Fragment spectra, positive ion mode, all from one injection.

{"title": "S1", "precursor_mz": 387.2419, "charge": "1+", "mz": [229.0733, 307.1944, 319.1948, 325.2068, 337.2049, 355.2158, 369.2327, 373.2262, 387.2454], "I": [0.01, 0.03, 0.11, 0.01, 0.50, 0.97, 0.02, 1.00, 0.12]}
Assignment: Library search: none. Formula candidates: C22H37NaO2P+, score 0.11. Precursor loses CH4O to 355.2158. Retention 855 s. CE 32.

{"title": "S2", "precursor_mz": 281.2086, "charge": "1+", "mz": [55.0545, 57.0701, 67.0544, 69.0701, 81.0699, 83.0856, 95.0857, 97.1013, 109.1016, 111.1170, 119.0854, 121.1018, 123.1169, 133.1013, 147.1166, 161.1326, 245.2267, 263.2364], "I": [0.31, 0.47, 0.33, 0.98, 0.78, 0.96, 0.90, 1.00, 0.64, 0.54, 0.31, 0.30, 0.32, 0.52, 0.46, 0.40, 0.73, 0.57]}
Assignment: Best ion formula, uncertain: C17H29O3+. The spectrum may be mixed. Retention 856 s. CE 32.
Fragment ions: m/z 55.0545 C4H7+ | m/z 57.0701 C4H9+ | m/z 67.0544 C5H7+ | m/z 69.0701 C5H9+ | m/z 81.0699 C6H9+ | m/z 83.0856 C6H11+ loss of C11H18O3 | m/z 95.0857 C7H11+ loss of C10H18O3 | m/z 97.1013 C7H13+ loss of C10H16O3 | m/z 109.1016 C8H13+ loss of C9H16O3 | m/z 111.1170 C8H15+ loss of C9H14O3 | m/z 119.0854 C9H11+ loss of C8H18O3 | m/z 121.1018 C9H13+ loss of C8H16O3 | m/z 123.1169 C9H15+ loss of C8H14O3 | m/z 133.1013 C10H13+ loss of C7H16O3 | m/z 147.1166 C11H15+ loss of C6H14O3 | m/z 161.1326 C12H17+ loss of C5H12O3

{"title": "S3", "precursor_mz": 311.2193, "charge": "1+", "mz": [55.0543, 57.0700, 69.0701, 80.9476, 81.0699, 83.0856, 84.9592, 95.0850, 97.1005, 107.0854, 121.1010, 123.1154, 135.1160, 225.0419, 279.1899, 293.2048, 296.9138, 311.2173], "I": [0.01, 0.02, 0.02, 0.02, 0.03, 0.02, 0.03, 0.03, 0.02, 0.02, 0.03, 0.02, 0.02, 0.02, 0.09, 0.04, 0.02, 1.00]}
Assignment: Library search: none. No formula scored well. Small ions: 107.0854 C8H11+, 83.0856 C6H11+, 81.0699 C6H9+, 69.0701 C5H9+, 57.0700 C4H9+, 55.0543 C4H7+. Retention 856 s. CE 32.

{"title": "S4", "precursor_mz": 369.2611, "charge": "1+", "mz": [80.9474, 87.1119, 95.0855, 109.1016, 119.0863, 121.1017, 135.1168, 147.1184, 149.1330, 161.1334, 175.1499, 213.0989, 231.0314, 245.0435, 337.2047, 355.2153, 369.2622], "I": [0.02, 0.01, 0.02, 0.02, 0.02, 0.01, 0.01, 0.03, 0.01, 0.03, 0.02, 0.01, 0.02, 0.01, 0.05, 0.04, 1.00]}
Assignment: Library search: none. No formula scored well. Small ions: 149.1330 C11H17+, 135.1168 C10H15+, 121.1017 C9H13+, 109.1016 C8H13+, 95.0855 C7H11+. Retention 856 s. CE 32.

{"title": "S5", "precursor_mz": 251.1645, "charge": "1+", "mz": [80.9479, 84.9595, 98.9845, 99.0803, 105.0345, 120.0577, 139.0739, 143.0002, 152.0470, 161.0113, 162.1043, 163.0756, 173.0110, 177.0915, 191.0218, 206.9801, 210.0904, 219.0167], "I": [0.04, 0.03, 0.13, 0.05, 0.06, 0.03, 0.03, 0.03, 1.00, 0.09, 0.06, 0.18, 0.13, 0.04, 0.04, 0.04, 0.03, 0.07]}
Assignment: Best ion formula, uncertain: C15H23O3+. The spectrum may be mixed. Retention 857 s. CE 32.
Fragment ions: m/z 99.0803 C6H11O+ loss of C9H12O2 | m/z 105.0345 C7H5O+ loss of C8H18O2 | m/z 152.0470 C8H8O3+• | m/z 163.0756 C10H11O2+ loss of C5H12O | m/z 177.0915 C11H13O2+ loss of C4H10O

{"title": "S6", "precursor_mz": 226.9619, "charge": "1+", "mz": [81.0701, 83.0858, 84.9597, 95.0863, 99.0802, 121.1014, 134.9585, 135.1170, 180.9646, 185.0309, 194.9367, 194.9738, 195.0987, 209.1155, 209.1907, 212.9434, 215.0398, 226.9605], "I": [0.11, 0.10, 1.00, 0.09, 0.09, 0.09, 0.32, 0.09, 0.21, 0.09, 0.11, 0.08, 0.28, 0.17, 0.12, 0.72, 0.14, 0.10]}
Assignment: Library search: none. No formula scored well. The spectrum may be mixed. Retention 857 s. CE 32.

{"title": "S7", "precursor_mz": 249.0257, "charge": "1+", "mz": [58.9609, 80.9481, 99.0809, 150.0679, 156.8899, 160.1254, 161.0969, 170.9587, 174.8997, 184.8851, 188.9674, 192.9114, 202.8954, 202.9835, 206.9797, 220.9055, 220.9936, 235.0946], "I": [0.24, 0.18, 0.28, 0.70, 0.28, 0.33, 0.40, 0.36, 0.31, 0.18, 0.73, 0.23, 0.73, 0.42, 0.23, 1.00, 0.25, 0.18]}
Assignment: Likely inorganic or metal-containing ion. The spectrum may be mixed. Retention 857 s. CE 32.

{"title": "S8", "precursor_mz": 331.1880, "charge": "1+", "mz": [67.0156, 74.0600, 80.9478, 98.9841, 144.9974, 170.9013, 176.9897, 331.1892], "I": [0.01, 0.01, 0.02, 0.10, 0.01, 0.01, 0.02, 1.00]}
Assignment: Composition C18H28NaO4+; not identified further. This scan alone may not settle the call. Retention 858 s. CE 32.
Fragment ions: m/z 67.0156 C2H4NaO+ | m/z 331.1892 C18H28NaO4+ precursor

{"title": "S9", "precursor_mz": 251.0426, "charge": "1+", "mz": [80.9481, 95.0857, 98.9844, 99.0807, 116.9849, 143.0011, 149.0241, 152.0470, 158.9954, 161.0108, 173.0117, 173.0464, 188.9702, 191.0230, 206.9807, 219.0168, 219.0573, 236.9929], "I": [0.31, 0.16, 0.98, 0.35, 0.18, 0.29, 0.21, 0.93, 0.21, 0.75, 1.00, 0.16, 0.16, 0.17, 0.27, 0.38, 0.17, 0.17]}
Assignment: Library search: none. Formula candidates: C8H12ClN2O5+, score 0.11. Precursor loses CH4O to 219.0168. Small ions: 99.0807 C6H11O+. The spectrum may be mixed. Retention 859 s. CE 32.

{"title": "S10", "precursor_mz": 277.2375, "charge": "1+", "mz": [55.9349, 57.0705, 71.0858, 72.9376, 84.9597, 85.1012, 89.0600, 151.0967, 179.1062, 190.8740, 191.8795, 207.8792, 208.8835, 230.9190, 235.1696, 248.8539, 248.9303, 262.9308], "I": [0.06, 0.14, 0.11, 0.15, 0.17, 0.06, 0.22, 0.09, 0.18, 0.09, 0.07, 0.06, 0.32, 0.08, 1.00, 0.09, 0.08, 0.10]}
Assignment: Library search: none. No formula scored well. Small ions: 151.0967 C6H15O4+, 89.0600 C4H9O2+, 85.1012 C6H13+, 71.0858 C5H11+. The spectrum may be mixed. Retention 859 s. CE 32.

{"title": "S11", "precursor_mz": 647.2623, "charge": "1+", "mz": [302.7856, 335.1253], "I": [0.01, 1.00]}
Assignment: Best ion formula, uncertain: C38H40NaO8+. This scan alone may not settle the call. Retention 860 s. CE 32.
Fragment ions: m/z 335.1253 C19H20NaO4+

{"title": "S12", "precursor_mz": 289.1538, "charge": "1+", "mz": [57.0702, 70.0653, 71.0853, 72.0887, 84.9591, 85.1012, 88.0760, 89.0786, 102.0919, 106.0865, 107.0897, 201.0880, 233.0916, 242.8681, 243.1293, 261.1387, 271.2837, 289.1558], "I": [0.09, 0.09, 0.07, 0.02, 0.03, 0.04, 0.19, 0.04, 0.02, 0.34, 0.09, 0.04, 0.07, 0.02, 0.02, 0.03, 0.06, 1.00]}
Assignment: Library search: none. No formula scored well. Small ions: 106.0865 C4H12NO2+, 102.0919 C5H12NO+, 88.0760 C4H10NO+, 85.1012 C6H13+, 71.0853 C5H11+, 70.0653 C4H8N+, 57.0702 C4H9+. The spectrum may be mixed. Retention 860 s. CE 32.

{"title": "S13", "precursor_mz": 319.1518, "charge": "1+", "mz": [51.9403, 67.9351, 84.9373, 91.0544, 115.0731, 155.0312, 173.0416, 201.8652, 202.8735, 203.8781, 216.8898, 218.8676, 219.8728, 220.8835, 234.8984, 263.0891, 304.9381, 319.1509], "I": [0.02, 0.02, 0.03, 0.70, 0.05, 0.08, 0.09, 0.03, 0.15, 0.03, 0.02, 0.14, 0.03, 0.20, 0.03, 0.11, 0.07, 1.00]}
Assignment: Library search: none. No formula scored well. Precursor loses C4H8 to 263.0891. Small ions: 91.0544 C7H7+. Retention 860 s. CE 32.

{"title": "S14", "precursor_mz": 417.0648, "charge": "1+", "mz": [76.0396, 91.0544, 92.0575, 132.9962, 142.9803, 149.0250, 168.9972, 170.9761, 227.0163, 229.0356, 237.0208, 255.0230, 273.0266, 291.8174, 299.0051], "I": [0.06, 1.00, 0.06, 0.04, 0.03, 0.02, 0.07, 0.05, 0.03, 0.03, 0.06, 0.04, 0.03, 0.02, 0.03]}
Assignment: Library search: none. No formula scored well. Small ions: 91.0544 C7H7+, 76.0396 C2H6NO2+. Retention 860 s. CE 32.

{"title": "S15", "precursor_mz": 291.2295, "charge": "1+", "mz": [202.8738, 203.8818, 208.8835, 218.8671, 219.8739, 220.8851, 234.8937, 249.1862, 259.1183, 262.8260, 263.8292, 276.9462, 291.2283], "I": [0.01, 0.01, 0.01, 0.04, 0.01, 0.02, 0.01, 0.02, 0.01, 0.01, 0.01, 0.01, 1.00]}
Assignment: Composition C17H32NaO2+; not identified further. This ion alone may not settle the call. The spectrum may be mixed. Retention 861 s. CE 32.

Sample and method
Species: Homo sapiens
Mass spectrometer: Thermo Q Exactive HF-X Orbitrap
Preparation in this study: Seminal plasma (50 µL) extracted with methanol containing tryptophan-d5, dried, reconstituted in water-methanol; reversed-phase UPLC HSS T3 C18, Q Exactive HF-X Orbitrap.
Birth outcome: Not-live birth
Clinical group: low semen quality
Material: seminal plasma
This injection: seminal quality: LSQ
Dataset: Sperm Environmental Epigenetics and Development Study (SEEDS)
